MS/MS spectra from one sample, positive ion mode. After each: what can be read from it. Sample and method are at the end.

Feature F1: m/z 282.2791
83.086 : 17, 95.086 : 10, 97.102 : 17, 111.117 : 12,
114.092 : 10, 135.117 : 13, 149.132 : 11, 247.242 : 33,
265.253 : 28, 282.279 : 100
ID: Neutral losses: NH3 to 265.253, H2O + NH3 to 247.242. Tentatively the lipid FA 18:1 amide (C18H35NO, [M+H]+). RT = 22.4 min

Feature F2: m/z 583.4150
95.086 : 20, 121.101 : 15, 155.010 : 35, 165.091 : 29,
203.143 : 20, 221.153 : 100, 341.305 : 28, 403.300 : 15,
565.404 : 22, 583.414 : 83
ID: Neutral losses: H2O to 565.404. Main product ions: 565.404 C40H53O2+, 341.305 C21H41O3+, 221.153 C14H21O2+, 203.143 C14H19O+, 165.091 C10H13O2+, 95.086 C7H11+. Likely formula C40H54O3 ([M+H]+, ion C40H55O3+). Likely class: Prenol lipids. RT = 22.5 min

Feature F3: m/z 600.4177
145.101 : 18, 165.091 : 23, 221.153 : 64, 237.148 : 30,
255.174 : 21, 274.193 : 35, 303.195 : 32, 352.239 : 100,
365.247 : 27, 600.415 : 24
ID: Fragments with one fitting formula: 145.101 C11H13+. Candidate ion formulas, none certain: C36H59NO4P+, score 0.21. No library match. RT = 22.5 min

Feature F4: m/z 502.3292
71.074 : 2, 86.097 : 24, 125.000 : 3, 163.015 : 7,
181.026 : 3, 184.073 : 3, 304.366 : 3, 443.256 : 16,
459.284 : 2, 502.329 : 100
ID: Neutral losses: C3H9N to 443.256. Ion formula probably C26H49NO6P+. Likely class: Glycerophospholipids. RT = 22.5 min

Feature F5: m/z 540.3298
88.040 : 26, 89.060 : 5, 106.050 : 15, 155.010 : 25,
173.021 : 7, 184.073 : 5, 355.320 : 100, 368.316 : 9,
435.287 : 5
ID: Tentatively the lipid LPS 19:0 (C25H50NO9P, [M+H]+). RT = 22.5 min

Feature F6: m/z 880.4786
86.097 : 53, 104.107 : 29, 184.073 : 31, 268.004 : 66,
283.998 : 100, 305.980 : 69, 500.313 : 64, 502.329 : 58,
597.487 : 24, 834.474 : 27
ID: Neutral losses: CH2O2 to 834.474. Fragments with one fitting formula: 104.107 C5H14NO+, 86.097 C5H12N+. Formula: undetermined. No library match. RT = 22.6 min

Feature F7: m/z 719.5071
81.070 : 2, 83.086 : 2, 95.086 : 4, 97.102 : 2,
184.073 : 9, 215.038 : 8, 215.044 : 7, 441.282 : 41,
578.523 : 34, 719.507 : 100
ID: Fragments with one fitting formula: 97.102 C7H13+, 95.086 C7H11+, 83.086 C6H11+. Formula: undetermined. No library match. RT = 22.6 min

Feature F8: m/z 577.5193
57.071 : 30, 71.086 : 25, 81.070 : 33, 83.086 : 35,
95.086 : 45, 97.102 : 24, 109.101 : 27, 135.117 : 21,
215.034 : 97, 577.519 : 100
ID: Ion formula C37H69O4+; adduct and structure open. Likely class: Glycerolipids. RT = 22.6 min

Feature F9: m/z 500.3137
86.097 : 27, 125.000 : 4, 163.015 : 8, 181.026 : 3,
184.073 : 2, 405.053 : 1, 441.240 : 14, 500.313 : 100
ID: Neutral losses: C3H9N to 441.240. Tentatively the lipid LPC 18:3 (C26H48NO7P, [M+H-H2O]+). RT = 22.6 min

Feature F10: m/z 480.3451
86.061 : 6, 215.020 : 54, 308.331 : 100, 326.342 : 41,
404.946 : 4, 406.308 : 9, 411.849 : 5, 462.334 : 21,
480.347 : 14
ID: Neutral losses: H2O to 462.334. Main product ions: 462.334 C24H49NO5P+, 406.308 C21H45NO4P+, 326.342 C21H44NO+, 308.331 C21H42N+, 86.061 C4H8NO+. Likely the lipid LPE O-19:1 (C24H50NO6P, [M+H]+). RT = 22.6 min

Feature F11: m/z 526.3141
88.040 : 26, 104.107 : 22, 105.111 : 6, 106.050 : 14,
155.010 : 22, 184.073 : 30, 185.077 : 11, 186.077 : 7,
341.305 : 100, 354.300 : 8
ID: Likely formula C24H48NO9P ([M+H]+, ion C24H49NO9P+). A better scan would help confirm this. RT = 22.6 min

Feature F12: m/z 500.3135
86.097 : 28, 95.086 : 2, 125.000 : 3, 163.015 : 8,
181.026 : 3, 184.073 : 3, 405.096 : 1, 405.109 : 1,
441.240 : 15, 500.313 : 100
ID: Neutral losses: C3H9N to 441.240. Peaks explained: 441.240 C23H38O6P+, 163.015 C5H8O4P+, 125.000 C2H6O4P+, 86.097 C5H12N+. Tentatively the lipid LPC 18:3 (C26H48NO7P, [M+H-H2O]+). RT = 22.7 min

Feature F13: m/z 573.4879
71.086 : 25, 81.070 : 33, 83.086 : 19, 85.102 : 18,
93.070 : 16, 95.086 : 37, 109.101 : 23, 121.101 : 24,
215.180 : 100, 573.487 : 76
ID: Ion formula probably C37H65O4+. RT = 22.7 min

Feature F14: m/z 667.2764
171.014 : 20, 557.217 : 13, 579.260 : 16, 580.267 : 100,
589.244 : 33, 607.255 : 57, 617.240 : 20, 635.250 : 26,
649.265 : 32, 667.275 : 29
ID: Neutral losses: H2O to 649.265, CH4O to 635.250, C2H4O2 to 607.255. Assigned ions: 649.265 C37H37N4O7+, 635.250 C36H35N4O7+, 617.240 C36H33N4O6+, 607.255 C35H35N4O6+, 589.244 C35H33N4O5+, 171.014 C3H7O8+. Likely formula C37H38N4O8 ([M+H]+, ion C37H39N4O8+). Likely class: Tetrapyrroles and derivatives. RT = 22.7 min

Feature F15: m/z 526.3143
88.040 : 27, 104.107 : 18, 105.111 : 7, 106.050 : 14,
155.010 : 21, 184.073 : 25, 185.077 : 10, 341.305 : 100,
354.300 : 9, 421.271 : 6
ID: Fragments: 341.305 C21H41O3+, 184.073 C5H15NO4P+, 155.010 C3H8O5P+, 106.050 C3H8NO3+, 104.107 C5H14NO+, 88.040 C3H6NO2+. Tentatively the lipid LPS 18:0 (C24H48NO9P, [M+H]+). RT = 22.8 min

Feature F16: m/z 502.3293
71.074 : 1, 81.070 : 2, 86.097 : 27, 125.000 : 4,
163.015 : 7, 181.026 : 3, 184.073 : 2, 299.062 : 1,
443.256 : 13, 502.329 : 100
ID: Neutral losses: C3H9N to 443.256. Assigned ions: 443.256 C23H40O6P+, 184.073 C5H15NO4P+, 181.026 C5H10O5P+, 163.015 C5H8O4P+, 125.000 C2H6O4P+, 86.097 C5H12N+. Ion formula probably C26H49NO6P+. Likely class: Glycerophospholipids. RT = 22.8 min

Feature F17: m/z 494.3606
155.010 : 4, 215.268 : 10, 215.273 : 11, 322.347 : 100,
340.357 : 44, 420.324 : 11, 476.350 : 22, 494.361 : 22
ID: Neutral losses: H2O to 476.350. Assigned ions: 476.350 C25H51NO5P+, 420.324 C22H47NO4P+, 340.357 C22H46NO+, 322.347 C22H44N+, 155.010 C3H8O5P+. Likely the lipid LPE O-20:1 (C25H52NO6P, [M+H]+). RT = 22.8 min

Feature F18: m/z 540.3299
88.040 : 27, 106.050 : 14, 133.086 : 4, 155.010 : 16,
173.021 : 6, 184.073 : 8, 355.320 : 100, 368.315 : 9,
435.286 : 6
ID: Peaks explained: 355.320 C22H43O3+, 155.010 C3H8O5P+, 106.050 C3H8NO3+, 88.040 C3H6NO2+. Tentatively the lipid LPS 19:0 (C25H50NO9P, [M+H]+). RT = 22.8 min

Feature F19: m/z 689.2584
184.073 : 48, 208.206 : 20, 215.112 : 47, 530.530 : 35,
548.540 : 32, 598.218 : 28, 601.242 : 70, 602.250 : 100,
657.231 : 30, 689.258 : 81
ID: Neutral losses: CH4O to 657.231. Formula: undetermined. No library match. RT = 22.8 min

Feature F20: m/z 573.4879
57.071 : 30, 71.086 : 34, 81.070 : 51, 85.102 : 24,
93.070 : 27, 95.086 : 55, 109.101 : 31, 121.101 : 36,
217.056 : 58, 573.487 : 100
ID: Ion formula probably C37H65O4+. A better scan would help confirm this. RT = 22.9 min

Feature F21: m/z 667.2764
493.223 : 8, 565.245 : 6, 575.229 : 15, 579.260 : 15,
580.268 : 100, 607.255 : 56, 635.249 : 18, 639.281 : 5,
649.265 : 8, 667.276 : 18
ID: Neutral losses: CH4O to 635.249, C2H4O2 to 607.255. Likely formula C37H38N4O8 ([M+H]+, ion C37H39N4O8+). Likely class: Tetrapyrroles and derivatives. RT = 22.9 min

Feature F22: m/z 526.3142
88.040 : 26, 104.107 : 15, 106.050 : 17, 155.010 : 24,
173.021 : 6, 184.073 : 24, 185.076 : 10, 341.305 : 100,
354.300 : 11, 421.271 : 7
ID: Tentatively the lipid LPS 18:0 (C24H48NO9P, [M+H]+). RT = 22.9 min

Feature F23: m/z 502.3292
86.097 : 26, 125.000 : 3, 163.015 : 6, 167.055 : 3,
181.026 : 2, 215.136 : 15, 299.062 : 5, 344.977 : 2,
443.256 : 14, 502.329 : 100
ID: Neutral losses: C3H9N to 443.256. Peaks explained: 443.256 C23H40O6P+, 86.097 C5H12N+. Ion formula probably C26H49NO6P+. Likely class: Glycerophospholipids. RT = 22.9 min

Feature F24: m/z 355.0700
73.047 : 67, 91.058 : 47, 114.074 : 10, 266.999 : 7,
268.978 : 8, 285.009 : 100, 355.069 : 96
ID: Likely siloxane background ion. RT = 22.9 min

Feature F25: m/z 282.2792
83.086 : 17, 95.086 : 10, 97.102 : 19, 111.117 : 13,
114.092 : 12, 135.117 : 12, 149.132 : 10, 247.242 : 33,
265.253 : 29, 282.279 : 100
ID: Neutral losses: NH3 to 265.253, H2O + NH3 to 247.242. Main product ions: 265.253 C18H33O+, 247.242 C18H31+, 135.117 C10H15+, 111.117 C8H15+, 97.102 C7H13+, 83.086 C6H11+. Tentatively the lipid FA 18:1 amide (C18H35NO, [M+H]+). RT = 23.0 min

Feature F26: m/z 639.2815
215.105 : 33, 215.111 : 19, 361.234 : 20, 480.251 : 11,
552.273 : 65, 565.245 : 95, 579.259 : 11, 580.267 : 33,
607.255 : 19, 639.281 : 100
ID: Neutral losses: CH4O to 607.255, C2H4O2 to 579.259. Fragments: 607.255 C35H35N4O6+, 579.259 C34H35N4O5+, 565.245 C33H33N4O5+. Ion formula probably C36H39N4O7+. RT = 23.0 min

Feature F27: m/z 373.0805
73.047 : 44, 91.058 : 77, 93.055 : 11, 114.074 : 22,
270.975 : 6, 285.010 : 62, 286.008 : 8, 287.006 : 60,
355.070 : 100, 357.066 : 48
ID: Likely siloxane background ion. RT = 23.0 min

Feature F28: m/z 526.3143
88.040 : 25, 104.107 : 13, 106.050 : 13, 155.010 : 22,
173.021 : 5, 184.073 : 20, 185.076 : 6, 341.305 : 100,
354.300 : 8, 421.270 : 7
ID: Tentatively the lipid LPS 18:0 (C24H48NO9P, [M+H]+). RT = 23.1 min

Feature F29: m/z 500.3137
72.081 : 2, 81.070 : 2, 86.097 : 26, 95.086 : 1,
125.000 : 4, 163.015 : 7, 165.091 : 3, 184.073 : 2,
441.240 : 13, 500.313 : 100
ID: Neutral losses: C3H9N to 441.240. Fragment formulas: 441.240 C23H38O6P+, 165.091 C10H13O2+, 163.015 C5H8O4P+, 125.000 C2H6O4P+, 86.097 C5H12N+, 72.081 C4H10N+. Tentatively the lipid LPC 18:3 (C26H48NO7P, [M+H-H2O]+). RT = 23.1 min

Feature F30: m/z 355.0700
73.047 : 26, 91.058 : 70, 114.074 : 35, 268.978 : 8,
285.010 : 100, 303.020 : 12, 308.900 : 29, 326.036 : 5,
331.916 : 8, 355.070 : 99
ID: Likely siloxane background ion. A better scan would help confirm this. RT = 23.1 min

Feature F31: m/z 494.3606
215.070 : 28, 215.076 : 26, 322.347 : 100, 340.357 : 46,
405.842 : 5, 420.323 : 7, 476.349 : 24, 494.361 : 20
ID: Neutral losses: H2O to 476.349. Likely the lipid LPE O-20:1 (C25H52NO6P, [M+H]+). RT = 23.1 min

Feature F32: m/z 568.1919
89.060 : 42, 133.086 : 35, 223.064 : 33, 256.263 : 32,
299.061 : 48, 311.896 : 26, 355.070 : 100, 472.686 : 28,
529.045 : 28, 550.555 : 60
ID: Fragments with one fitting formula: 133.086 C6H13O3+, 89.060 C4H9O2+. Formula: undetermined. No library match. RT = 23.1 min

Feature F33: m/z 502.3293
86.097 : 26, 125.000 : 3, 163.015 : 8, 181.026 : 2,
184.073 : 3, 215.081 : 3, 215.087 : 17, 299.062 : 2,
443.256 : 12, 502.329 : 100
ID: Neutral losses: C3H9N to 443.256. Ion formula probably C26H49NO6P+. Likely class: Glycerophospholipids. RT = 23.1 min

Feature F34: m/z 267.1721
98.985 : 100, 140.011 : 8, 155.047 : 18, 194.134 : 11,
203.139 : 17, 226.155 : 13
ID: Peaks explained: 155.047 C4H12O4P+, 98.985 H4O4P+. [M+H]+ of C12H27O4P; a weak lead is Tributyl phosphate, CCCCOP(=O)(OCCCC)OCCCC or something close to it. Likely class: Organic phosphoric acids and derivatives. RT = 23.2 min.
Structure candidates for C12H27O4P [M+H]+, most likely first: Tributyl phosphate, CCCCOP(=O)(OCCCC)OCCCC, p=0.29; Triisobutyl phosphate, CC(C)COP(=O)(OCC(C)C)OCC(C)C, p=0.09; not listed, p=0.62

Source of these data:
Sample origin: Euploea core
Acquired on: Q Exactive
Study design: Untargeted metabolomics of a gut segment (midgut, MG1) from the butterfly Euploea core.
Study: Euploeacore ECMG1gutsegment untargeted mzxml
